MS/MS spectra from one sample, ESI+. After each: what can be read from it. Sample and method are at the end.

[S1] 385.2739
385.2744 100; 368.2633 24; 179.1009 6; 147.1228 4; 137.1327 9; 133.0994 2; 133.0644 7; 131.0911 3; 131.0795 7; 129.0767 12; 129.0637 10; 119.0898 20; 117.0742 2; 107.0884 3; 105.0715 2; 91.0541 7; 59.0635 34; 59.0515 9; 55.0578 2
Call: By mass alone: 137.1327 C10H17+, 91.0541 C7H7+. Possible markers: 91.0541 (benzyl or tropylium). No confident formula. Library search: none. Eluted at 4.5 min.

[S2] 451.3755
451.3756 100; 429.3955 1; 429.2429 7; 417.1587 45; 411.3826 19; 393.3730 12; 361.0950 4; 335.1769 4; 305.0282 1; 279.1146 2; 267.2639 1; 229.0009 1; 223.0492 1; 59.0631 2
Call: Ion formula C26H52NaO4+; adduct and structure open. This ion alone may not settle the call. Eluted at 4.5 min.

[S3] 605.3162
605.3134 100 (precursor); 493.4087 1; 493.1891 40 (C25H35O6P2+); 487.4463 1; 473.3224 1; 473.2211 12; 437.1316 1; 417.1574 29 (C19H31O6P2+); 399.1476 5 (C19H29O5P2+); 381.0618 1; 361.0969 2 (C15H23O6P2+); 337.1882 1; 335.1778 2 (C19H28O3P+); 305.0349 2; 287.0242 1; 279.1146 2 (C15H20O3P+); 269.1276 2; 241.0621 5; 229.0020 1; 225.0662 2 (C11H14O3P+); 223.0525 8 (C11H12O3P+); 159.0811 2
Call: Likely formula C33H50O6P2 ([M+H]+, ion C33H51O6P2+). Confidence 0.72. Eluted at 4.6 min.
Chance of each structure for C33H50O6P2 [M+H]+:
- Bis (2,4-di-tert-butylphenyl) pentaerythritol diphosphite, CC(C)(C)c1ccc(OP2OCC3(CO2)COP(Oc2ccc(C(C)(C)C)cc2C(C)(C)C)OC3)c(C(C)(C)C)c1: 0.30
- CC(C)(C)c1cccc(C(C)(C)C)c1OP1OCC2(CO1)COP(Oc1c(C(C)(C)C)cccc1C(C)(C)C)OC2: 0.11
- CC(C)Cc1ccc(OP2OCC3(COP(Oc4ccc(C(C)(C)C)cc4CC(C)C)OC3)CO2)c(C(C)(C)C)c1: 0.08
- other: 0.51

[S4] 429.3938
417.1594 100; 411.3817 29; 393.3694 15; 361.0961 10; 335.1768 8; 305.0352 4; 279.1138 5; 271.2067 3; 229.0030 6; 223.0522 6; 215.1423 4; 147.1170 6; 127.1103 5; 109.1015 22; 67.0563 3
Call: Ion formula probably C26H53O4+. Some main peaks are unassigned, so the spectrum may be mixed. Eluted at 4.5 min.

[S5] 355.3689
350.3421 21; 341.0934 3; 338.3411 100 (C22H44NO+); 321.3139 12; 303.3048 7; 135.1160 2
Call: Ion formula probably C22H47N2O+. This ion alone may not settle the call. Confidence 0.83. Eluted at 4.5 min.

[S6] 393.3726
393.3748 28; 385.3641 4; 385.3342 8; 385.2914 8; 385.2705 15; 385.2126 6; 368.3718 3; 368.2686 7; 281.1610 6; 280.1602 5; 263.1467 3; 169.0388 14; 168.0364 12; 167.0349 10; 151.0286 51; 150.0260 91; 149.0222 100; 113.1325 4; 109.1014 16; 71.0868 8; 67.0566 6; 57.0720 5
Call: Ion formula probably C26H49O2+. This ion alone may not settle the call. Some main peaks are unassigned, so the spectrum may be mixed. Eluted at 4.5 min.

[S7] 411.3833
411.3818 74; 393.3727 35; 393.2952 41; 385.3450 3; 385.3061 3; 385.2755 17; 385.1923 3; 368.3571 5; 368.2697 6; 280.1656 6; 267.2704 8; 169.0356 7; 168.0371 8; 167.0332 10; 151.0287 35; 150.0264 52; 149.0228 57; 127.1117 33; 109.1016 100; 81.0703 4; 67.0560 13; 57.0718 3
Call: Ion formula C26H51O3+; adduct and structure open. Eluted at 4.5 min.

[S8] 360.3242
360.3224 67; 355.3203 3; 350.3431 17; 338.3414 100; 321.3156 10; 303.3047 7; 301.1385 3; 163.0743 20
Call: Ion formula C22H43NNaO+; adduct and structure open. This ion alone may not settle the call. Some main peaks are unassigned, so the spectrum may be mixed. Eluted at 4.5 min.

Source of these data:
Sample origin: Mus musculus
This injection: sex: female; method: QTOF positive mode; material: retinal tissue; time: 1 year old
Study: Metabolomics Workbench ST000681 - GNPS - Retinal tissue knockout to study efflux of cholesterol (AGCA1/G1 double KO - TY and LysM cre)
Keywords: Metabolomics Workbench, ST000681, MS analysis
Accession: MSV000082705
